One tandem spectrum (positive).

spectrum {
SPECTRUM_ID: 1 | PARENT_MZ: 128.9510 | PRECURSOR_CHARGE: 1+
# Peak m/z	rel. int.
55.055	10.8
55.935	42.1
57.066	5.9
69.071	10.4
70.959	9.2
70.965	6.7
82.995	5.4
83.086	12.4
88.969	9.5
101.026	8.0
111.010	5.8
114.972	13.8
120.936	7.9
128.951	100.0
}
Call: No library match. Formula: undetermined. RT 6 s.

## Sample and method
Instrument: Q Exactive
Run type: blank
Method: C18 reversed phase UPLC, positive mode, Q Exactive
Project: Massive Cotton pos gutcontent faeces
MassIVE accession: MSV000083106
